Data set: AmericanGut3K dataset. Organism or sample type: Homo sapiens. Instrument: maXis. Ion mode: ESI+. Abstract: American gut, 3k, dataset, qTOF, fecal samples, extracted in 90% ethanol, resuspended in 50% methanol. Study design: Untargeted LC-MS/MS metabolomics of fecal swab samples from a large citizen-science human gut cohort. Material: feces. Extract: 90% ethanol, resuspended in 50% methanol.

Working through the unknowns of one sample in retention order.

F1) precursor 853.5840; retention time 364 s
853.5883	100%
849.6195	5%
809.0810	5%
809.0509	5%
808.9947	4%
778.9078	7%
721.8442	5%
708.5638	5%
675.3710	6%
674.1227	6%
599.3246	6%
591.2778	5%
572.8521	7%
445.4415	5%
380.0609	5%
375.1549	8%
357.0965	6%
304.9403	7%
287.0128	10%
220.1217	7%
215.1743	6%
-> Tentative composition C42H86NaO15+. Another ion of the same compound would help confirm this.

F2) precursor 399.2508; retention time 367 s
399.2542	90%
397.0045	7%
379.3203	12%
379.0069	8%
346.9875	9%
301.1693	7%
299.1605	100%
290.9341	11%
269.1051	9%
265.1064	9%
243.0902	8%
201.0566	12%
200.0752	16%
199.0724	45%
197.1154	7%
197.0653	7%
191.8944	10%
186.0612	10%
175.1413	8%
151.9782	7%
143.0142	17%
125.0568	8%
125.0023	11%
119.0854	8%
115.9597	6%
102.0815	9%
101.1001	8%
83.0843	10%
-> Fragments with one fitting formula: 119.0854 C9H11+. No formula scored well. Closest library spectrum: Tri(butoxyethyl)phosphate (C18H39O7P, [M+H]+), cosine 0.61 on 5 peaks; too weak to name it.

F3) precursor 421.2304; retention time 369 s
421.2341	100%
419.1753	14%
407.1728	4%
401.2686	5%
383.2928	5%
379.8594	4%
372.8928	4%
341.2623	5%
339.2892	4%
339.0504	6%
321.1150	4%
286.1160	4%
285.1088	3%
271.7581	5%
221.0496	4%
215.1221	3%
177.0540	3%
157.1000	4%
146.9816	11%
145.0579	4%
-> Ion formula C18H39NaO7P+; adduct and structure open. This scan alone may not settle the call.

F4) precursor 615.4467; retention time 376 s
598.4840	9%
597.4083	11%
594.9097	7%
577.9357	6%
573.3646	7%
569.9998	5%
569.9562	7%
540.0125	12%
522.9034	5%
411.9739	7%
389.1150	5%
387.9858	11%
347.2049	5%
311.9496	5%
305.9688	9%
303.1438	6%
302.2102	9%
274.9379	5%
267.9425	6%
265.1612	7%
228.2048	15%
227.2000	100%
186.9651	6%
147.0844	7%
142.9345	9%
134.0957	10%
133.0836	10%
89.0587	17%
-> Fragments with one fitting formula: 134.0957 C9H12N+, 89.0587 C4H9O2+. Often a marker: 89.0587 (polyethylene glycol unit); isomers are possible. No formula scored well. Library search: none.

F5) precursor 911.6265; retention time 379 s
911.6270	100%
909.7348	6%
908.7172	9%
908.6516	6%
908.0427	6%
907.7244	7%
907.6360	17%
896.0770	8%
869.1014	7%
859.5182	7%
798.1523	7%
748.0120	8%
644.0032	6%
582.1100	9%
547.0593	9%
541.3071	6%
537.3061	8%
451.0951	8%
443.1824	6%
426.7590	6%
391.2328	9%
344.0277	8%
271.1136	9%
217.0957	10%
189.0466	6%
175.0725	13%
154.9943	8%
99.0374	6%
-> Tentative composition C45H92NaO16+. Another ion of the same compound would help confirm this.

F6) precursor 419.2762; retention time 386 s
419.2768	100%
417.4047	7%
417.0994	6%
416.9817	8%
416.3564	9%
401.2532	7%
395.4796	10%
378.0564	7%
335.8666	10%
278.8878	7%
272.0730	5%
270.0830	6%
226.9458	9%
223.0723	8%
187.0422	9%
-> Tentative composition C25H39O5+. This scan alone may not settle the call.

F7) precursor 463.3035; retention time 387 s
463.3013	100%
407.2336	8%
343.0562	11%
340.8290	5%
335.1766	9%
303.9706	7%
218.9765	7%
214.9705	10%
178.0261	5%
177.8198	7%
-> Tentative composition C25H44NaO6+. Another ion of the same compound would help confirm this.

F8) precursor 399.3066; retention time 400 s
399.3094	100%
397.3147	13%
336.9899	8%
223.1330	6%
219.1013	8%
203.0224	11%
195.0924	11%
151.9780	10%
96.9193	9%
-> Tentative composition C21H44NaO5+. Another ion of the same compound would help confirm this.

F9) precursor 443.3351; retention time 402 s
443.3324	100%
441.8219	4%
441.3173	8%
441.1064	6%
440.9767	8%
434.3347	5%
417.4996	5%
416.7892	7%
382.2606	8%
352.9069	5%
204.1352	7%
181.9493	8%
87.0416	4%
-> Tentative composition C23H48NaO6+. Another ion of the same compound would help confirm this.

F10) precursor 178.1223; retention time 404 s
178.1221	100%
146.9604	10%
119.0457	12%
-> Ion formula C11H16NO+; adduct and structure open. This scan alone may not settle the call.

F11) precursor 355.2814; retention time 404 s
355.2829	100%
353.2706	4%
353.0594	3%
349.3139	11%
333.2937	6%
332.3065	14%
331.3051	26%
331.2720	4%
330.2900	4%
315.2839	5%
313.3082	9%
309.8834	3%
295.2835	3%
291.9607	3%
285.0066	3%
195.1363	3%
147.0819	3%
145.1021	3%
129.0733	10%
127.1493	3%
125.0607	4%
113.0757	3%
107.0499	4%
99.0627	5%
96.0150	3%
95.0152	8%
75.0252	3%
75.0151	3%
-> Tentative composition C19H40NaO4+. Another ion of the same compound would help confirm this.

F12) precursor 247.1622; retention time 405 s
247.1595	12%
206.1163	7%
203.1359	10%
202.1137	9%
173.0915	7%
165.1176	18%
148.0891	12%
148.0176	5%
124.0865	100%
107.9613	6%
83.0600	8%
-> The ion at 124.0865 would be the monomer if this is a proton-bound dimer. Fragments with one fitting formula: 173.0915 C7H13N2O3+. No formula scored well. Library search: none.

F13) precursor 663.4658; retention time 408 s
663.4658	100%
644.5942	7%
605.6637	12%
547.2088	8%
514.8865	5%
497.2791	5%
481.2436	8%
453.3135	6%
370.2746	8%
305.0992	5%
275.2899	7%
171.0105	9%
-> Tentative composition C33H68NaO11+. Another ion of the same compound would help confirm this.

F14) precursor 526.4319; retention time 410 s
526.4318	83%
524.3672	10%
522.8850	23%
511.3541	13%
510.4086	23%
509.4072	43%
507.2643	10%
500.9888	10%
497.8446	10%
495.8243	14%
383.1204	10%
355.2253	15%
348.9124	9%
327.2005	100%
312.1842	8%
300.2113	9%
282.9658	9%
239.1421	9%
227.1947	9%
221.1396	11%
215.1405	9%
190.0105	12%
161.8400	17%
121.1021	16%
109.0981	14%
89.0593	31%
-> Ion formula C27H60NO8+; adduct and structure open. This scan alone may not settle the call.

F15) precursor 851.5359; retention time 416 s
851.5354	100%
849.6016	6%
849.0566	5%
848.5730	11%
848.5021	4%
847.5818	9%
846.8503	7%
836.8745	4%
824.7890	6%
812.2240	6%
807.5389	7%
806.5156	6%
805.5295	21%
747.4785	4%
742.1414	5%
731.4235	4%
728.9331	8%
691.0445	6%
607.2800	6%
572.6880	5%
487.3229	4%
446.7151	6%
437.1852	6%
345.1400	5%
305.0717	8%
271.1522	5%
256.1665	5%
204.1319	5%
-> Neutral losses: CH3NO to 806.5156, CH2O2 to 805.5295. No formula scored well. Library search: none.

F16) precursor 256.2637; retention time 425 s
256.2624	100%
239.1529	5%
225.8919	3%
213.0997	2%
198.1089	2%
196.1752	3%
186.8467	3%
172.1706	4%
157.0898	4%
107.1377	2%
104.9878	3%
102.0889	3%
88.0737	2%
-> Ion formula C16H34NO+; adduct and structure open. This scan alone may not settle the call.

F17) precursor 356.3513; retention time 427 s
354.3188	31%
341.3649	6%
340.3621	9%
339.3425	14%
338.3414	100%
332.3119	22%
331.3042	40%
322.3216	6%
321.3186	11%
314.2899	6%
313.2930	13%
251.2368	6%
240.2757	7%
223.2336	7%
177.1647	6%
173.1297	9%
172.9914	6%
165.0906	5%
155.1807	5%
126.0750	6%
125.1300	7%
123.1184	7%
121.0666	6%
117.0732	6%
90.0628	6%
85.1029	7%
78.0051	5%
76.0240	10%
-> C22H46NO2+; most likely C22H45NO2 as [M+H]+. No structure assigned.

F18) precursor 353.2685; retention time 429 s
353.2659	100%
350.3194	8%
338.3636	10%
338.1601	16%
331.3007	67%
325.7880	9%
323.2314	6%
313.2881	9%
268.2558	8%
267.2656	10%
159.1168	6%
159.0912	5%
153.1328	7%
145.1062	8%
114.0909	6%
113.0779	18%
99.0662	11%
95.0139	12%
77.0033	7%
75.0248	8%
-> Tentative composition C19H38NaO4+. Another ion of the same compound would help confirm this.

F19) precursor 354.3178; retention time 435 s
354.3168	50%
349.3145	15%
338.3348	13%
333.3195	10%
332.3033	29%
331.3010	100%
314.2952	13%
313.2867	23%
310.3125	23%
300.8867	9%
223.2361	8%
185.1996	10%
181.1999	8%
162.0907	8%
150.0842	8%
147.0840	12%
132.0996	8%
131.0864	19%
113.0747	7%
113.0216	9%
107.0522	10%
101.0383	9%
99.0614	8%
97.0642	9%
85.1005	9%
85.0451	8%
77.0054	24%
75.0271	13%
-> Fragments with one fitting formula: 101.0383 C8H5+, 85.1005 C6H13+. No formula scored well. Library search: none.
